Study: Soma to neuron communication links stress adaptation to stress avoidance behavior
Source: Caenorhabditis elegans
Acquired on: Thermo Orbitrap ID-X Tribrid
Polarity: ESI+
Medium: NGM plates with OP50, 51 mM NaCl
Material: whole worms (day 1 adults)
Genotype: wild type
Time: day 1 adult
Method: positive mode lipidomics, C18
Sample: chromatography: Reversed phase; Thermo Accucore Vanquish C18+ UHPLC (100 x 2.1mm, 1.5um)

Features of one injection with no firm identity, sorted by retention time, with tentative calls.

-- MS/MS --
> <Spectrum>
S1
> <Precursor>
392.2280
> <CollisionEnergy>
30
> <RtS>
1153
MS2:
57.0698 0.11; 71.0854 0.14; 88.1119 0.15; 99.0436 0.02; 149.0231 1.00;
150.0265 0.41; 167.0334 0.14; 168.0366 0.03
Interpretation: Ion formula probably C18H34NO8+. Another ion of the same compound would help confirm this. (p = 0.66) The spectrum may be mixed.
Annotated peaks: 167.0334: C8H7O4+; 149.0231: C8H5O3+; 88.1119: C5H14N+; 71.0854: C5H11+; 57.0698: C4H9+

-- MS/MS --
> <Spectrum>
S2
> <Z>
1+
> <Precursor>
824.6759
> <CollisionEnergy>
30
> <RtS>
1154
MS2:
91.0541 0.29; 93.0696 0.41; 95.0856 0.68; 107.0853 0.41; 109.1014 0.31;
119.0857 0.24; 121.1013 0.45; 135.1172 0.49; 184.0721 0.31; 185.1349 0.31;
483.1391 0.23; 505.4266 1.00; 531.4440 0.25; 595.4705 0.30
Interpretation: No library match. No formula scored well. Low-mass fragments fit 121.1013 C9H13+, 119.0857 C9H11+, 109.1014 C8H13+, 107.0853 C8H11+, 95.0856 C7H11+, 93.0696 C7H9+, 91.0541 C7H7+.

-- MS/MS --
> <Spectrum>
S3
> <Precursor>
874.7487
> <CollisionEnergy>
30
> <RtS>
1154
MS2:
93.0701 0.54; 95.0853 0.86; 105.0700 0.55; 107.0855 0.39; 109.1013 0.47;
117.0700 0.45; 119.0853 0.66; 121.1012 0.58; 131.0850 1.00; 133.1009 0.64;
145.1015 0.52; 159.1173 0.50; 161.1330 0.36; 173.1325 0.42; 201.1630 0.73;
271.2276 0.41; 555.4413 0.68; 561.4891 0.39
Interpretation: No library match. No formula scored well. Low-mass fragments fit 173.1325 C13H17+, 133.1009 C10H13+, 131.0850 C10H11+, 121.1012 C9H13+, 119.0853 C9H11+, 117.0700 C9H9+, 109.1013 C8H13+, 107.0855 C8H11+, 105.0700 C8H9+, 95.0853 C7H11+, 93.0701 C7H9+. The spectrum may be mixed.
